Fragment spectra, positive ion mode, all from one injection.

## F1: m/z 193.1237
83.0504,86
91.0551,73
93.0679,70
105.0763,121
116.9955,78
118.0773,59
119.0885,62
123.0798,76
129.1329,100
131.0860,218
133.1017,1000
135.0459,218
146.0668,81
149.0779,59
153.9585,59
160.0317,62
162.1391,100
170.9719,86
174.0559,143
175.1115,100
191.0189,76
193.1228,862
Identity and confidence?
Likely formula C12H16O2 ([M+H]+, ion C12H17O2+). Observed at 2.3 min.
Structure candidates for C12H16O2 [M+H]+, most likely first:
  0.14 CC(=O)OC1CC2CC1C1CC=CC21
  0.14 8-tricyclo[5.2.1.02,6]dec-4-enyl acetate, CC(=O)OC1CC2CC1C1C=CCC21
  0.10 3-tetracyclo[4.4.0.02,10.04,8]decanyl acetate, CC(=O)OC1C2CC3CC2CC2C3C21
  0.62 something else
Peak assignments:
  83.0504 C5H7O+
  91.0551 C7H7+
  123.0798 C8H11O+
  131.0860 C10H11+
  133.1017 C10H13+
  135.0459 C8H7O2+
  175.1115 C12H15O+
  193.1228 C12H17O2+ (precursor)

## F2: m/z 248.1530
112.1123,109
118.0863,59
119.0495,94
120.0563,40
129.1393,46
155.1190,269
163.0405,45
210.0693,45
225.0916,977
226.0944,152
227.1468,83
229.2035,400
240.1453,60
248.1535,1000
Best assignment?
Ion formula probably C11H22NO5+. This scan alone may not settle the call. Much of the strong signal is not assigned to this ion. Observed at 2.4 min.

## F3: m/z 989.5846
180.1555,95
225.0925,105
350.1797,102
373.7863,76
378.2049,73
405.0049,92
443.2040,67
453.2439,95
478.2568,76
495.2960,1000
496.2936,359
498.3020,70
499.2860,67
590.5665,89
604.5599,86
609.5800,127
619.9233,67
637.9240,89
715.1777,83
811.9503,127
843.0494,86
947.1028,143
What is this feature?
Ion formula probably C54H85O16+. Observed at 2.4 min.
Peak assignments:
  225.0925 C15H13O2+
  453.2439 C31H33O3+
  499.2860 C33H39O4+
  609.5800 C39H77O4+

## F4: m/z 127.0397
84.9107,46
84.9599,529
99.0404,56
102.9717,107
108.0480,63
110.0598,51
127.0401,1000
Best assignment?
Ion formula probably C6H7O3+. This scan alone may not settle the call. Observed at 2.4 min.

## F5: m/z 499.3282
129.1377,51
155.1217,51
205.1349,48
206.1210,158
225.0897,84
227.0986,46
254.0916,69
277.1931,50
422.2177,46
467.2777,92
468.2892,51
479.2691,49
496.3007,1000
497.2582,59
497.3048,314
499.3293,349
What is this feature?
Ion formula probably C28H43N4O4+. This scan alone may not settle the call. Observed at 2.4 min.

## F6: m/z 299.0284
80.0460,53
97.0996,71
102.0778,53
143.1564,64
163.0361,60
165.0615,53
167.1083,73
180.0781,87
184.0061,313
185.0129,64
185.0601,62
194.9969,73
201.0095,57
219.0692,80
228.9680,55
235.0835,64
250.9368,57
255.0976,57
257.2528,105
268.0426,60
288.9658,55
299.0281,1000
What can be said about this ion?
Ion formula probably C10H11N4O3S2+. This scan alone may not settle the call. Observed at 2.5 min.

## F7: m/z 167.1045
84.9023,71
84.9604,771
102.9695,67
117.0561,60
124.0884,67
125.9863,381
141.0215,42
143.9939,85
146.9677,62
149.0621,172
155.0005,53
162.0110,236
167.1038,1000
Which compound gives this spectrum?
Reads as inorganic or metal-containing ion. This scan alone may not settle the call. Observed at 2.5 min.

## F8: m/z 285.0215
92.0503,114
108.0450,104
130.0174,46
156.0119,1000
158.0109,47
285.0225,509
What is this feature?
Likely Sulfachloropyridazine, Nc1ccc(S(=O)(=O)Nc2ccc(Cl)nn2)cc1 (C10H9ClN4O2S, [M+H]+). Likely class: Benzene and substituted derivatives. Observed at 2.6 min.
Structure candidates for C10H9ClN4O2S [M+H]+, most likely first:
  0.88 Sulfachloropyridazine, Nc1ccc(S(=O)(=O)Nc2ccc(Cl)nn2)cc1
  0.04 Sulfaclozine, Nc1ccc(S(=O)(=O)Nc2cncc(Cl)n2)cc1
  0.08 something else
Peak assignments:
  92.0503 C6H6N+ (*c1ccc(N)cc1)
  108.0450 C6H6NO+
  130.0174 C4H5ClN3+ (*Nc1ccc(Cl)nn1)
  156.0119 C6H6NO2S+ (*S(=O)(=O)c1ccc(N)cc1)
  158.0109 C5H5ClN3O+
  285.0225 C10H10ClN4O2S+ (precursor)

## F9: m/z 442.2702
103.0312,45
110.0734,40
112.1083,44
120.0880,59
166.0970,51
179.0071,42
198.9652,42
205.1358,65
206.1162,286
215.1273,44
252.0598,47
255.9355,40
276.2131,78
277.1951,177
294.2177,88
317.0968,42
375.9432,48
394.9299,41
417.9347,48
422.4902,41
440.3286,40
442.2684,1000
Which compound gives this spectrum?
Ion formula probably C25H36N3O4+. This scan alone may not settle the call. Observed at 2.6 min.
Peak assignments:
  166.0970 C8H12N3O+
  205.1358 C12H17N2O+
  206.1162 C7H16N3O4+
  294.2177 C16H28N3O2+
  442.2684 C25H36N3O4+ (precursor)

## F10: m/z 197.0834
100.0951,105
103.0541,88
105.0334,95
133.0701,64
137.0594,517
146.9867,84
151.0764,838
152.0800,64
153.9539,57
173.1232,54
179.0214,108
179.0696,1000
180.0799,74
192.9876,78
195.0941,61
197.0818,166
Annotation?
[M+H]+ of C10H12O4; best candidate, uncertain: 4Hydroxy3MEthoxyPhenylPropionic acid, COc1cc(CCC(=O)O)ccc1O. Observed at 2.6 min.
Structure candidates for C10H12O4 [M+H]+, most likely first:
  0.56 4Hydroxy3MEthoxyPhenylPropionic acid, COc1cc(CCC(=O)O)ccc1O
  0.07 COc1ccc(CCC(=O)O)cc1O
  0.37 something else
Peak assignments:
  103.0541 C8H7+
  105.0334 C7H5O+
  137.0594 C8H9O2+
  151.0764 C9H11O2+
  179.0696 C10H11O3+
  197.0818 C10H13O4+ (precursor)

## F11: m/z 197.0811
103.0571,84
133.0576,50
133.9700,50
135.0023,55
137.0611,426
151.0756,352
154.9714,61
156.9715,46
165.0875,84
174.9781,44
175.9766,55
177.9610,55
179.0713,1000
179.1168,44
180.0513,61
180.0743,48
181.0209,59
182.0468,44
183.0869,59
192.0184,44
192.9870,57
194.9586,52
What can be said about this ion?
[M+H]+ of C10H12O4; best candidate, uncertain: Xanthoxylin, COc1cc(O)c(C(C)=O)c(OC)c1. Observed at 2.6 min.
Structure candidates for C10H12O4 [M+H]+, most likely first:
  0.56 Xanthoxylin, COc1cc(O)c(C(C)=O)c(OC)c1
  0.05 2',6'-Dimethoxy-4'-hydroxyacetophenone, COc1cc(O)cc(OC)c1C(C)=O
  0.05 CC1C(O)C2OC1C1C(=O)CC(=O)C21
  0.34 something else
Peak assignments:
  137.0611 C8H9O2+
  151.0756 C9H11O2+
  179.0713 C10H11O3+

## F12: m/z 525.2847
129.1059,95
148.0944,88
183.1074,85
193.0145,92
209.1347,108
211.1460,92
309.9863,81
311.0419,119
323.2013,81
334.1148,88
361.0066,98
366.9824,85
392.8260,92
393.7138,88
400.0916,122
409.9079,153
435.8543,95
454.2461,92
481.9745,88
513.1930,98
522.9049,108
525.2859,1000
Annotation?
Ion formula probably C22H46NaO12+. This ion alone may not settle the call. Observed at 2.7 min.

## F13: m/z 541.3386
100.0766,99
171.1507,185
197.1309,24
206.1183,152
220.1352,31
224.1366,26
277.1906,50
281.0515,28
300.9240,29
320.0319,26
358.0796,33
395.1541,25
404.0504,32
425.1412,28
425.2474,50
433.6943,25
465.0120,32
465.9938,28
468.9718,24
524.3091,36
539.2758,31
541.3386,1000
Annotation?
Ion formula probably C30H45N4O5+. This scan alone may not settle the call. Observed at 2.7 min.
Peak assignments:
  100.0766 C5H10NO+
  171.1507 C9H19N2O+
  197.1309 C10H17N2O2+
  206.1183 C12H16NO2+
  220.1352 C13H18NO2+
  425.2474 C25H33N2O4+
  524.3091 C30H42N3O5+
  541.3386 C30H45N4O5+ (precursor)

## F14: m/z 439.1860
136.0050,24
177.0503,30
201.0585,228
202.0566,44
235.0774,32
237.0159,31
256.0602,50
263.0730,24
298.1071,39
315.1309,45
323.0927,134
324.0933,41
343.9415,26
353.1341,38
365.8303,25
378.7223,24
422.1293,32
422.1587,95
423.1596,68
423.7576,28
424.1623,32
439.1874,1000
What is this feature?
Ion formula probably C24H27N2O6+. This scan alone may not settle the call. Observed at 2.7 min.
Peak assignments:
  177.0503 C5H9N2O5+
  235.0774 C16H11O2+
  237.0159 C9H5N2O6+
  256.0602 C14H10NO4+
  263.0730 C17H11O3+
  298.1071 C17H16NO4+
  323.0927 C19H15O5+
  353.1341 C23H17N2O2+
  422.1587 C24H24NO6+
  423.1596 C23H23N2O6+
  439.1874 C24H27N2O6+ (precursor)

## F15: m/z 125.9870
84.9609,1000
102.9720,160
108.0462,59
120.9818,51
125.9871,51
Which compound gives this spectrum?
Reads as calcium adduct ion (CaC3H4NO2+). Observed at 2.9 min.

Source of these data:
Sample origin: Homo sapiens
Acquired on: impact
Extract: ethanol-water (9:1)
Method: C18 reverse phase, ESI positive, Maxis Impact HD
Clinical group: healthy
Material: feces
Time: day 12
Study: Malawi Legume Study
